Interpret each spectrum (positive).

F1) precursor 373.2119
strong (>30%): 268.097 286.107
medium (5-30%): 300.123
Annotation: Tentative formulas, best first: C21H29N2O4+, score 0.35. RT 531 s.

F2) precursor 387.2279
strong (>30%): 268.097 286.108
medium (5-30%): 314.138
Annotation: Tentative formulas, best first: C22H31N2O4+, score 0.09. RT 577 s.

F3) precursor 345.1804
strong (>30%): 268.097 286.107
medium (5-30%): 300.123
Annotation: Peaks explained: 286.107 C16H16NO4+, 268.097 C16H14NO3+. Ion formula probably C19H25N2O4+. (p = 0.77). RT 530 s.
Possible structures for C19H21NO4 [M+NH4]+ (probability): CCCOC(=O)c1cccc(N2C(=O)C3C4CCC(C4)C3C2=O)c1: 0.12 | CC(C)OC(=O)c1cccc(N2C(=O)C3C4CCC(C4)C3C2=O)c1: 0.08 | CC(C)OC(=O)c1cc2cc3c4c(c2oc1=O)CCCN4CCC3: 0.04 | none of these: 0.76

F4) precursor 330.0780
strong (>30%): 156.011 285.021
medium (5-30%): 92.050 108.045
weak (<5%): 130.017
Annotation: Losses from the precursor: C2H7N to 285.021. By mass alone: 108.045 C6H6NO+, 92.050 C6H6N+. RT 291 s.

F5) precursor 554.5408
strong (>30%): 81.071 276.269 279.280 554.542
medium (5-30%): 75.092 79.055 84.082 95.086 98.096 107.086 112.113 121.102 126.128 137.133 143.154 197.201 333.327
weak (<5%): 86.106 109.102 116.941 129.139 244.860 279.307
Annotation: Assigned ions: 279.280 C18H35N2+, 81.071 C6H9+. Ion formula probably C37H68N3+. (p = 0.57). RT 577 s.

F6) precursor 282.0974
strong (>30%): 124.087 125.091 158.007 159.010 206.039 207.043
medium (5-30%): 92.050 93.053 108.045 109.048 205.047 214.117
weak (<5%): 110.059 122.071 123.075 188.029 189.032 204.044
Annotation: By mass alone: 124.087 C6H10N3+, 108.045 C6H6NO+, 92.050 C6H6N+. RT 239 s.

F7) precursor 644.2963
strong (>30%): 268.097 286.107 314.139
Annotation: Composition C36H42N3O8+; not identified further. This ion alone may not settle the call. RT 573 s.

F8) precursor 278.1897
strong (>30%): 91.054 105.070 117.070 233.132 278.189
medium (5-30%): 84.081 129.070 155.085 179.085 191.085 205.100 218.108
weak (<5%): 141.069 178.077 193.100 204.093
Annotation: Losses from the precursor: C2H7N to 233.132. By mass alone: 105.070 C8H9+, 91.054 C7H7+, 84.081 C5H10N+. Commonly read as 91.054 (benzyl or tropylium), 84.081 (lysine or pipecolate immonium), though other structures fit. RT 444 s.

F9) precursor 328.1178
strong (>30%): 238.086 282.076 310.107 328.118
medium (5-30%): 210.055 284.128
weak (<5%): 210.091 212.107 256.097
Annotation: Main product ions: 282.076 C16H12NO4+, 256.097 C15H14NO3+, 238.086 C15H12NO2+, 212.107 C14H14NO+, 210.055 C13H8NO2+. C18H18NO5+; most likely C18H17NO5 as [M+H]+. No structure assigned. (p = 0.98). RT 217 s.

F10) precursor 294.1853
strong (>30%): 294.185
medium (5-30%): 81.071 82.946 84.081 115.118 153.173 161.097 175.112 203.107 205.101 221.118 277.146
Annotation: Assigned ions: 205.101 C16H13+, 175.112 C12H15O+, 161.097 C11H13O+, 84.081 C5H10N+, 81.071 C6H9+. Ion formula probably C20H24NO+. RT 428 s.

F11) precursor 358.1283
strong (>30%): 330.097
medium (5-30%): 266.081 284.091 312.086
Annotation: C19H20NO6+; most likely C19H19NO6 as [M+H]+. No structure assigned. RT 441 s.

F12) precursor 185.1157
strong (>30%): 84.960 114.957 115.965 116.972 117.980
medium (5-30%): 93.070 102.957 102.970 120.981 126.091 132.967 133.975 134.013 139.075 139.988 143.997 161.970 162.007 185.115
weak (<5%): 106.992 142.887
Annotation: Reads as inorganic or metal-containing ion. (p = 0.80). RT 572 s.

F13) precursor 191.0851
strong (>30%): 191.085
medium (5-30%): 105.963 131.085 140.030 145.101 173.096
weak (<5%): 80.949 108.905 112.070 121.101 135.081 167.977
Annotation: Ion formula probably C15H11+. May be an in-source fragment. RT 449 s.

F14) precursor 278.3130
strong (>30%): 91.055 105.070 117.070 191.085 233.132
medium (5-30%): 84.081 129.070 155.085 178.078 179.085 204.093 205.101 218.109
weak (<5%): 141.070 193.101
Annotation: No annotation. RT 447 s.

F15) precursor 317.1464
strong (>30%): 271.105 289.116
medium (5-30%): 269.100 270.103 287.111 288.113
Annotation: Losses from the precursor: C2H4 to 289.116, C2H6O to 271.105. RT 572 s.

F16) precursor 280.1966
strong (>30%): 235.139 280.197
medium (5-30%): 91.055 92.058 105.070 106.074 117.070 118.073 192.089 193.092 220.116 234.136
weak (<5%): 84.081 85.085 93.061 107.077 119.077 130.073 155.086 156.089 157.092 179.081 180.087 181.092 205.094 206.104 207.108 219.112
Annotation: Losses from the precursor: C2H7N to 235.139. RT 445 s.

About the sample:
Acquired on: Q Exactive
Preparation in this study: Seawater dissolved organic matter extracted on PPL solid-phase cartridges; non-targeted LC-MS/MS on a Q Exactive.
Run details: run type: pooled QC
Study: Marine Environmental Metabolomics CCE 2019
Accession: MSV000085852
